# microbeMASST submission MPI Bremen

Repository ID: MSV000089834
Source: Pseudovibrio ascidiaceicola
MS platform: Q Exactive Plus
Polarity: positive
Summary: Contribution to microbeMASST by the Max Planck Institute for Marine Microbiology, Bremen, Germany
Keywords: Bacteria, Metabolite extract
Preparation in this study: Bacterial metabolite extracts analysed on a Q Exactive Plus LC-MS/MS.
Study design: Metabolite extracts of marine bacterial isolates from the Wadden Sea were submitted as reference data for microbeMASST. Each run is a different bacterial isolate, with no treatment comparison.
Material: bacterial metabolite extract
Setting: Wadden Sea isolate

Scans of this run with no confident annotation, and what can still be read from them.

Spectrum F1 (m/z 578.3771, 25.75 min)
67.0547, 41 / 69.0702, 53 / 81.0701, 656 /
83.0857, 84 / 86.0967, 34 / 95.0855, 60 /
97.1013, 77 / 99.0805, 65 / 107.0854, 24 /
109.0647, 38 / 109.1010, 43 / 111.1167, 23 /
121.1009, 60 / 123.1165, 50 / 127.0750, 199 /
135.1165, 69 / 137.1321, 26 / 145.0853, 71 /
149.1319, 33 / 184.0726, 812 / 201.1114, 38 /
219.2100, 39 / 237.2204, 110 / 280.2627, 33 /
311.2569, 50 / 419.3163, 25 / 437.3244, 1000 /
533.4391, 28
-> By mass alone: 145.0853 C7H13O3+, 135.1165 C10H15+, 127.0750 C7H11O2+, 123.1165 C9H15+, 121.1009 C9H13+, 99.0805 C6H11O+, 97.1013 C7H13+, 95.0855 C7H11+, 83.0857 C6H11+, 81.0701 C6H9+, 69.0702 C5H9+. Formula candidates: C29H57NO8P+ (score 0.10, explains 100%).

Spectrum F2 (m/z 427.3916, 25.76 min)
57.0705, 404 C4H9+ / 69.0702, 171 C5H9+ / 71.0860, 301 C5H11+ /
81.0700, 299 C6H9+ / 83.0858, 117 C6H11+ / 93.0700, 103 C7H9+ /
95.0856, 752 C7H11+ / 97.1013, 169 C7H13+ / 107.0856, 214 C8H11+ /
109.1010, 306 C8H13+ / 111.0802, 110 C7H11O+ / 111.1167, 182 C8H15+ /
119.0851, 123 C9H11+ / 121.0281, 131 / 121.1010, 334 C9H13+ /
123.1165, 228 C9H15+ / 137.1319, 136 C10H17+ / 139.1110, 326 C9H15O+ /
147.1160, 133 C11H15+ / 149.1321, 228 C11H17+ / 159.1166, 124 C12H15+ /
161.1321, 177 C12H17+ / 163.1475, 174 C12H19+ / 177.1629, 138 C13H21+ /
185.1164, 132 / 203.1269, 1000 / 203.1783, 108 C15H23+ /
427.3943, 328 C30H51O+ (precursor)
-> Composition C30H51O+; not identified further. (p = 1.00)

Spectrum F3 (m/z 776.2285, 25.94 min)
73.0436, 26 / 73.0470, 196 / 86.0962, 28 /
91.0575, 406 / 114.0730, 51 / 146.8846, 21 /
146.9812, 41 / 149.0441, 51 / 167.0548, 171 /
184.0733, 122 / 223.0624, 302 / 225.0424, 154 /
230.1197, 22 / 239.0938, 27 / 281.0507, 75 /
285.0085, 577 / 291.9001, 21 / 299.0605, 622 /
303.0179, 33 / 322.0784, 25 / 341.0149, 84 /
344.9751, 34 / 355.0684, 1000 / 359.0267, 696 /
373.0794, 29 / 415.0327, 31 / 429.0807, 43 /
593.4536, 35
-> Reads as siloxane background ion. (p = 0.95)

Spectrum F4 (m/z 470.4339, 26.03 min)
60.0449, 1000 C2H6NO+ / 67.0178, 129 C4H3O+ / 67.0213, 333 /
81.0699, 76 C6H9+ / 85.1022, 78 / 95.0861, 77 C7H11+ /
107.0856, 92 C8H11+ / 109.1011, 131 C8H13+ / 135.1170, 82 C10H15+ /
137.1318, 96 C10H17+ / 149.1321, 77 C11H17+ / 163.1473, 79 C12H19+ /
233.2266, 60 C17H29+ / 242.8523, 67 / 270.2424, 75 /
287.2750, 78 / 342.8383, 76 / 379.8392, 73 /
411.3973, 120 C30H51+ loss of C2H5NO / 470.4348, 140 C32H56NO+ (precursor)
-> Tentative composition C32H56NO+. (p = 0.64).
Ranked candidates for C32H55NO [M+H]+: CC(=O)N1CC2(C)CCC3(C)C4CCC5(C)C(C(C)CCCC(C)C)CCC5C4CCC3(C1)C2: 12%; C=CCC1C(NC(C)=O)CCC2(C)C1CCC1C3CCC(C(C)CCCC(C)C)C3(C)CCC12: 4%; none of these: 84%

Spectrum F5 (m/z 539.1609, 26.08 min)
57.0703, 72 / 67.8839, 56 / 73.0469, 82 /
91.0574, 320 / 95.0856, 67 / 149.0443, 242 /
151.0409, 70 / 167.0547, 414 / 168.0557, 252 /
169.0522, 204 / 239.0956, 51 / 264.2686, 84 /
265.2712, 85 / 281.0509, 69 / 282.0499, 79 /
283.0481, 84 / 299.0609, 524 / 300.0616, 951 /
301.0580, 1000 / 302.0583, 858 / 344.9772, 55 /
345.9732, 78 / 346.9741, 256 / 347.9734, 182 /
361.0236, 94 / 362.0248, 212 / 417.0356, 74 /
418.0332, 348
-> By mass alone: 149.0443 C5H9O5+, 95.0856 C7H11+, 57.0703 C4H9+.

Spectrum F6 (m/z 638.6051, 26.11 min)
70.0656, 92 / 83.0859, 11 / 95.0853, 13 /
97.1013, 12 / 109.1014, 11 / 115.0864, 282 /
116.0708, 12 / 116.0898, 41 / 125.0967, 10 /
129.1022, 11 / 133.0968, 14 / 184.0728, 17 /
283.2619, 969 C18H35O2+ / 305.2563, 10 / 311.2930, 1000 C20H39O2+ /
323.2676, 17 / 341.2809, 15 / 425.7389, 10 /
621.1491, 18 / 638.6089, 83 C40H80NO4+ (precursor)
-> Tentative composition C40H80NO4+. (p = 0.58)

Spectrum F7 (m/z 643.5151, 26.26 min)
55.0549, 25 / 67.0545, 36 / 69.0703, 23 /
74.0967, 71 C4H12N+ / 79.0546, 23 / 81.0701, 77 C6H9+ /
83.0856, 22 / 91.0537, 22 / 95.0853, 74 C7H11+ /
104.9528, 18 / 109.1009, 29 / 121.1004, 21 /
123.1165, 23 / 126.0311, 24 / 133.1013, 19 /
184.0728, 73 C5H15NO4P+ / 256.2621, 23 / 262.2520, 418 C18H32N+ /
280.2625, 205 C18H34NO+ / 309.7308, 18 / 494.2734, 21 /
500.4059, 33 / 500.4803, 1000 C34H62NO+ loss of C2H10NO4P / 518.4891, 247 /
542.3806, 43 / 622.8778, 21 / 643.5234, 31 C36H72N2O5P+ (precursor)
-> Tentatively CCCCCCCCCC=CCCC=CC(O)C(COP(=O)(O)CCN)NC(=O)CCCCCCCCCCCCCCC or a related isomer (C36H71N2O5P, [M+H]+). Class: Sphingolipids. (p = 0.52).
Ranked candidates for C36H71N2O5P [M+H]+: CCCCCCCCCC=CCCC=CC(O)C(COP(=O)(O)CCN)NC(=O)CCCCCCCCCCCCCCC: 28%; none of these: 72%

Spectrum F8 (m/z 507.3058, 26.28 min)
55.0547, 41 C4H7+ / 57.0704, 113 C4H9+ / 67.0546, 234 C5H7+ /
69.0703, 181 C5H9+ / 74.0967, 29 / 81.0701, 255 C6H9+ /
83.0857, 203 C6H11+ / 93.0699, 28 / 95.0855, 290 C7H11+ /
97.1012, 241 C7H13+ / 98.9841, 92 C2H4KO2+ / 107.0854, 37 /
109.1012, 529 C8H13+ / 111.0803, 27 / 111.1171, 70 C8H15+ /
121.1012, 151 C9H13+ / 123.1165, 107 C9H15+ / 135.1163, 79 C10H15+ /
136.9992, 33 / 149.1319, 40 / 155.0097, 646 C5H8KO3+ /
155.1053, 28 / 173.1169, 77 C9H17O3+ / 261.2564, 45 C19H33+ /
279.2656, 88 / 353.2602, 38 / 353.3037, 1000 C22H41O3+ loss of C5H7KO3 /
432.9979, 25
-> Tentative composition C27H48KO6+. This ion alone may not settle the call. (p = 0.52)

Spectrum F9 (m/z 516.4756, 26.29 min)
57.0703, 11 / 60.0450, 11 / 69.0704, 11 /
81.0701, 29 / 82.0653, 12 / 83.0856, 11 /
95.0856, 21 / 147.1158, 12 / 250.2520, 111 C17H32N+ /
262.2517, 1000 C18H32N+ / 280.2619, 152 C18H34NO+
-> Tentatively the lipid Cer 34:3;O2 (C34H63NO3, [M+H-H2O]+). (p = 0.58)

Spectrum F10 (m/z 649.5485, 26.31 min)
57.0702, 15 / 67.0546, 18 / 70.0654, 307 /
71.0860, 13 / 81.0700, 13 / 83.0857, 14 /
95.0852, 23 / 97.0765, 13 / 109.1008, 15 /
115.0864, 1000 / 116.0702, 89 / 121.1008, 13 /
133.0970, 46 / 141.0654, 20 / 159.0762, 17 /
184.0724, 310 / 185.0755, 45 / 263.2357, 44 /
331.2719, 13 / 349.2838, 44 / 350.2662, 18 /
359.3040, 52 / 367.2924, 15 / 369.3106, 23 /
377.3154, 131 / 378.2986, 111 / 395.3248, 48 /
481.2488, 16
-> By mass alone: 116.0702 C5H10NO2+, 115.0864 C5H11N2O+, 70.0654 C4H8N+. Commonly read as 70.0654 (proline immonium), though other structures fit.

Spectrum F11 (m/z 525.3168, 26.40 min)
55.0548, 11 / 57.0340, 13 / 57.0704, 39 /
67.0545, 44 C5H7+ / 67.9375, 13 / 69.0702, 82 C5H9+ /
71.0858, 18 / 81.0702, 87 C6H9+ / 83.0856, 65 C6H11+ /
85.1013, 14 / 93.0699, 12 / 95.0857, 101 C7H11+ /
97.1011, 63 C7H13+ / 98.9841, 49 H4O4P+ / 109.1012, 82 C8H13+ /
111.1167, 18 / 121.1011, 37 / 123.1167, 34 /
135.1160, 18 / 137.1325, 12 / 149.1320, 20 /
155.0098, 126 C3H8O5P+ / 173.0202, 57 C3H10O6P+ / 184.0725, 16 /
247.0556, 13 / 261.2568, 13 / 279.2663, 36 /
353.3033, 1000 C22H41O3+ loss of C3H9O6P
-> Ion C25H50O9P+, likely [M+H]+ of C25H49O9P; structure open. Class: Glycerophospholipids. (p = 0.91)

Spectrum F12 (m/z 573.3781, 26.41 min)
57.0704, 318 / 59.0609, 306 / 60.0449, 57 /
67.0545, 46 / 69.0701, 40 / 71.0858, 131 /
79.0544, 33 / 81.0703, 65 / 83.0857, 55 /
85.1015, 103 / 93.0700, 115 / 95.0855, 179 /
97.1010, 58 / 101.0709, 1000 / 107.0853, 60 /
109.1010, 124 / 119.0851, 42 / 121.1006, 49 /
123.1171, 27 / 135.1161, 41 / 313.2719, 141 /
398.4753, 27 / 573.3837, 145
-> By mass alone: 109.1010 C8H13+, 107.0853 C8H11+, 101.0709 C4H9N2O+, 97.1010 C7H13+, 95.0855 C7H11+, 93.0700 C7H9+, 85.1015 C6H13+, 83.0857 C6H11+, 81.0703 C6H9+, 71.0858 C5H11+, 60.0449 C2H6NO+, 59.0609 C2H7N2+.

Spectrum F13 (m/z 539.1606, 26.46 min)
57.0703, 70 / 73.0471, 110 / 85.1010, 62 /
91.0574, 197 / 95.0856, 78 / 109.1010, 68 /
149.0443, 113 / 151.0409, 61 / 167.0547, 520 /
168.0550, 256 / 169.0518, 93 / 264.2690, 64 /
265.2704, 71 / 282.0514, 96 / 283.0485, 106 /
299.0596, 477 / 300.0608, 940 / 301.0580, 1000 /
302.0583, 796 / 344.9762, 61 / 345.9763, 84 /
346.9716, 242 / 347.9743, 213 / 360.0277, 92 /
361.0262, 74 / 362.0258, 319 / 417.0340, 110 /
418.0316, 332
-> By mass alone: 168.0550 C10H6N3+, 149.0443 C5H9O5+, 109.1010 C8H13+, 95.0856 C7H11+, 85.1010 C6H13+, 57.0703 C4H9+.

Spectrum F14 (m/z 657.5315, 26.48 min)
57.0706, 24 / 67.0546, 38 / 67.8853, 25 /
69.0701, 39 / 73.0287, 39 / 74.0968, 309 C4H12N+ /
75.1000, 27 / 81.0701, 94 C6H9+ / 83.0854, 25 /
86.0968, 28 / 91.0542, 29 / 93.0696, 21 /
95.0855, 117 C7H11+ / 109.1004, 41 C8H13+ / 119.0859, 21 /
126.0307, 21 / 184.0725, 424 C5H15NO4P+ / 185.0757, 29 /
195.0023, 39 / 245.2255, 29 / 262.2518, 549 C18H32N+ /
270.2777, 26 / 294.2780, 143 C19H36NO+ / 410.1317, 21 /
485.3271, 21 / 500.4810, 89 C34H62NO+ loss of C3H12NO4P / 514.4965, 1000 C35H64NO+ loss of C2H10NO4P /
532.5026, 232
-> Tentative composition C37H74N2O5P+. (p = 0.68).
Ranked candidates for C37H73N2O5P [M+H]+: CCCCCCCCCC=CCCC=CC(O)C(COP(=O)(O)CCN)NC(=O)CCCCCCCCCCCCCCCC (in silico): 16%; none of these: 84%

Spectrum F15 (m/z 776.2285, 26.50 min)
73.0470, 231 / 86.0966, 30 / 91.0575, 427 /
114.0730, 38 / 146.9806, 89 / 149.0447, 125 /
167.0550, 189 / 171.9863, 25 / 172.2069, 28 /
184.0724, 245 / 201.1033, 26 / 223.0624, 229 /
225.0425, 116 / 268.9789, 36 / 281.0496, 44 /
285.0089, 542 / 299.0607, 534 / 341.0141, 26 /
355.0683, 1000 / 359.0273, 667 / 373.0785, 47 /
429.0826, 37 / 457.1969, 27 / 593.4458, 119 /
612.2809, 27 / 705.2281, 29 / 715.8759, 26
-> Reads as siloxane background ion. (p = 0.95)

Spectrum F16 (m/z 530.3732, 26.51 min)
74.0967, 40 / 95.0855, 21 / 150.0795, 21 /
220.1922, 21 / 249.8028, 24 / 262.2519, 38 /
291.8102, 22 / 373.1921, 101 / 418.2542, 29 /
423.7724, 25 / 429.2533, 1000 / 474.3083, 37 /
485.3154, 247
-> Losses from the precursor: C2H7N to 485.3154. Formula candidates: C32H53NO3P+ (score 0.22, explains 72%).

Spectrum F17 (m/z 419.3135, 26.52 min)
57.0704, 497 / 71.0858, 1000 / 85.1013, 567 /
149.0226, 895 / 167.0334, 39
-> Formula candidates: C26H43O4+ (score 0.77, explains 80%). The first would be C26H42O4 as [M+H]+. Assuming C26H43O4+: fragments: 149.0226 C8H5O3+, 85.1013 C6H13+, 71.0858 C5H11+, 57.0704 C4H9+.

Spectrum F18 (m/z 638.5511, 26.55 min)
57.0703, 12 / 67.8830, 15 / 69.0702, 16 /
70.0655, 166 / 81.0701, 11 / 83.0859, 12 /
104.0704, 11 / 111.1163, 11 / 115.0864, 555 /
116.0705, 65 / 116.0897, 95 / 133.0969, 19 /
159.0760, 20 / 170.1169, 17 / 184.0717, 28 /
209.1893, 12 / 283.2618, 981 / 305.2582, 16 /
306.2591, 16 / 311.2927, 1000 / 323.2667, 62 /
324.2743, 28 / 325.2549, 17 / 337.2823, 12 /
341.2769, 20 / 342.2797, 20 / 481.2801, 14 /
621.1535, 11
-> Tentatively CCCCCC=CCCCCCCCC(=O)OC(CCCCCCCCC)CCCCCCCC(=O)NC(CCCN)C(=O)O or a related isomer (C38H72N2O5, [M+H]+). The selected precursor is its M+1 isotope peak. (p = 0.51)

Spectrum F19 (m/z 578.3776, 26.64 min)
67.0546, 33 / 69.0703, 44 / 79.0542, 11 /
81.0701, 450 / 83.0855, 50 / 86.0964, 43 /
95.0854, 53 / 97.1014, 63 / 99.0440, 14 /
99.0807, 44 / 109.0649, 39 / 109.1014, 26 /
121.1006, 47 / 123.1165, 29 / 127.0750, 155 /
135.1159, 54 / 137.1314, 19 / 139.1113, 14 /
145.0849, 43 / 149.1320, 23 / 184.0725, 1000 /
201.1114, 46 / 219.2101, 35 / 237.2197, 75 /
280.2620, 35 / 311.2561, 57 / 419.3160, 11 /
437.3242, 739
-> By mass alone: 135.1159 C10H15+, 127.0750 C7H11O2+, 97.1014 C7H13+, 95.0854 C7H11+, 81.0701 C6H9+. Formula candidates: C31H52N3O7+ (score 0.45, explains 100%).
